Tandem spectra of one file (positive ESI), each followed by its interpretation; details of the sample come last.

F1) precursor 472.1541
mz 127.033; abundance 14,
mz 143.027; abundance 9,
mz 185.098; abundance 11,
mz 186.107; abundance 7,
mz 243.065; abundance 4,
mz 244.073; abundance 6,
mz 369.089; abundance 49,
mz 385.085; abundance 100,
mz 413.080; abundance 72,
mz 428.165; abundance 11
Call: Tentative formulas, best first: C23H26N3O6S+ (score 0.20, explains 89%). Neutral losses: CO2 to 428.165, C3H9N to 413.080. Eluted at 115 s.

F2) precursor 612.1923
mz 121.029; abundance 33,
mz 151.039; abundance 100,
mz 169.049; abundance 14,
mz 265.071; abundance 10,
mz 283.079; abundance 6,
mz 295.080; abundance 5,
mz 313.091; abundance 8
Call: Fragments: 313.091 C14H17O8+, 295.080 C14H15O7+, 265.071 C13H13O6+, 169.049 C8H9O4+, 151.039 C8H7O3+, 121.029 C7H5O2+. Likely COc1cc2ccc1OC1OC(COC(=O)c3ccc(cc3)OC3OC(COC2=O)C(O)C(O)C3O)C(O)C(O)C1O or a close isomer (C27H30O15, [M+NH4]+). Likely class: Tannins. Eluted at 256 s.
Candidates for C27H30O15 [M+NH4]+, with the chance of each: COc1cc2ccc1OC1OC(COC(=O)c3ccc(cc3)OC3OC(COC2=O)C(O)C(O)C3O)C(O)C(O)C1O (70%) | other (30%)

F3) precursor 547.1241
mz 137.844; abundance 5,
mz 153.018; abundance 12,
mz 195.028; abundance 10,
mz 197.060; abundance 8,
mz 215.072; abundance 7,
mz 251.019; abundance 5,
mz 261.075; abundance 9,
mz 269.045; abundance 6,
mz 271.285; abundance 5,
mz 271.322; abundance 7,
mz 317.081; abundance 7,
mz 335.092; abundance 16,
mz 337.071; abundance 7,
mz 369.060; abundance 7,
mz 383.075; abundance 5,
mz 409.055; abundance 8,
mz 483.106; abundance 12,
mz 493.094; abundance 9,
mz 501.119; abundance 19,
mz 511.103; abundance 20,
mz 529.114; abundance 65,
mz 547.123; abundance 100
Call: Peaks explained: 529.114 C29H21O10+, 511.103 C29H19O9+, 501.119 C28H21O9+, 335.092 C20H15O5+. Ion C29H23O11+, likely [M+H]+ of C29H22O11; structure open. Eluted at 378 s.

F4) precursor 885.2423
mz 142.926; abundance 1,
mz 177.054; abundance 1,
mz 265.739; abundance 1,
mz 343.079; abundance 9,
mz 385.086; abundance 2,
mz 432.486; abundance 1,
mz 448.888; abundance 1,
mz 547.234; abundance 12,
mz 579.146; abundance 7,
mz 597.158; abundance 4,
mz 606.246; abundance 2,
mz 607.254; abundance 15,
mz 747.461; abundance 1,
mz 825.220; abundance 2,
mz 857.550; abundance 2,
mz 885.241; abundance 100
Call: Fragments: 825.220 C38H42NaO19+, 579.146 C28H28NaO12+, 343.079 C16H16NaO7+. Ion formula probably C40H46NaO21+. Eluted at 408 s.
Candidates for C40H46O21 [M+Na]+, with the chance of each: COc1cc(C=CC(=O)OCC2OC(COC(C)=O)(OC3OC(COC(C)=O)C(OC(C)=O)C(O)C3OC(C)=O)C(OC(=O)C=Cc3ccc(O)c(OC)c3)C2O)ccc1O (25%) | COc1cc(C=CC(=O)OCC2OC(COC(C)=O)(OC3OC(COC(C)=O)C(O)C(OC(C)=O)C3OC(C)=O)C(OC(=O)C=Cc3ccc(O)c(OC)c3)C2O)ccc1O (14%) | COc1cc(C=CC(=O)OCC2OC(COC(C)=O)(OC3OC(COC(C)=O)C(OC(C)=O)C(OC(C)=O)C3O)C(OC(=O)C=Cc3ccc(O)c(OC)c3)C2O)ccc1O (13%) | COc1cc(C=CC(=O)OCC2OC(CO)(OC3OC(COC(C)=O)C(OC(C)=O)C(OC(C)=O)C3OC(C)=O)C(OC(=O)C=Cc3ccc(O)c(OC)c3)C2O)ccc1O (6%) | other (42%)

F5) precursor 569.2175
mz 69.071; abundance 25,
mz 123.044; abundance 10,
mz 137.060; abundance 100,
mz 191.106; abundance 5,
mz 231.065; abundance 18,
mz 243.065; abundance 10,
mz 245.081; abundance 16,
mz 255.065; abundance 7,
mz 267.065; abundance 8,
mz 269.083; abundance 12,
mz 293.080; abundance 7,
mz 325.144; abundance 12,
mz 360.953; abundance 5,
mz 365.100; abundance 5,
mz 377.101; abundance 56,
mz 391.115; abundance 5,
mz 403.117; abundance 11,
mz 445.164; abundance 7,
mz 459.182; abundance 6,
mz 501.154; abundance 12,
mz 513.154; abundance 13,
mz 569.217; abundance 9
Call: Ion formula probably C34H33O8+. Eluted at 418 s.

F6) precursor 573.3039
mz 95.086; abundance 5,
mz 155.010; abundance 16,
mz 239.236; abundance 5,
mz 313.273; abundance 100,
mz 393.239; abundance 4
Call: Likely the lipid LPI 16:0 (C25H49O12P, [M+H]+). A better scan would help confirm this. Eluted at 509 s.

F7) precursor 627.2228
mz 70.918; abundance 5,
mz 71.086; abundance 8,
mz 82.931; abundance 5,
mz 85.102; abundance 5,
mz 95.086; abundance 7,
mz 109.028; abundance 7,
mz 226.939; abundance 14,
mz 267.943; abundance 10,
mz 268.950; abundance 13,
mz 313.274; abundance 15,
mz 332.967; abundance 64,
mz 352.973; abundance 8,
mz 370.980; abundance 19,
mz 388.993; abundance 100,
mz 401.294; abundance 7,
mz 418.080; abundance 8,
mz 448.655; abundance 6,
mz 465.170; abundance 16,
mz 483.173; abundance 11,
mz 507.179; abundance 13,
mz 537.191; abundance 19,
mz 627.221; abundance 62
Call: Neutral losses: C6H10O5 to 465.170. Low-mass fragments fit 95.086 C7H11+, 85.102 C6H13+, 71.086 C5H11+. Eluted at 509 s.

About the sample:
Organism: Schoenoplectus pungens
Instrument: Orbitrap Fusion
Setting: botanical garden, adult live plants
Material: flower
Data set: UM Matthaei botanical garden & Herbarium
